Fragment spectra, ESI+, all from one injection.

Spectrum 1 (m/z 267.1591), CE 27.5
Main peaks (>10%) | 57.034 [C3H5O+],67.055 [C5H7+],79.055 [C6H7+],81.034 [C5H5O+],81.071 [C6H9+],83.086 [C6H11+],91.055 [C7H7+],95.050 [C6H7O+],105.070 [C8H9+],119.086 [C9H11+],175.112 [C12H15O+ (C3H8O3 lost)],193.122 [C12H17O2+ (C3H6O2 lost)],267.159 [precursor]
Other peaks (<10%) | 55.055 [C4H7+],93.070 [C7H9+],95.086 [C7H11+],111.081 [C7H11O+],121.102 [C9H13+],129.070 [C10H9+],131.086 [C10H11+],147.117 [C11H15+],157.101 [C12H13+]
Annotation: C15H23O4+; most likely C15H22O4 as [M+H]+. No structure assigned.
Chance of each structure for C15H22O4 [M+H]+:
- O=C(CCCCCCCc1ccco1)OCC1CO1 (in silico): 14%
- none of these: 86%

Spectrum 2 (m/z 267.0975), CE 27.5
Main peaks (>10%) | 150.055 [C8H8NO2+]
Other peaks (<10%) | 56.966,67.055,69.034,73.029,85.029 [C4H5O2+],94.066 [C6H8N+],97.029,98.976,106.066,122.060 [C7H8NO+],168.066,177.042,267.098 [precursor]
Annotation: C12H15N2O5+; most likely C12H14N2O5 as [M+H]+. No structure assigned.

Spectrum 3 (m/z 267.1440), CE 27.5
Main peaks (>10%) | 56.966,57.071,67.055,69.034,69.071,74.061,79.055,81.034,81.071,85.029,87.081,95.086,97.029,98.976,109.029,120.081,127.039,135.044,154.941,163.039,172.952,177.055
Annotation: Losses from the precursor: C6H12O6 to 87.081. Low-mass fragments fit 120.081 C8H10N+, 87.081 C5H11O+. No formula scored well. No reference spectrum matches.

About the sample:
Source given for the study: Ilex latifolia
Mass spectrometer: Q Exactive
Title: Reference metabolome of Ilex latifolia, several tissues, redundant spectra removed
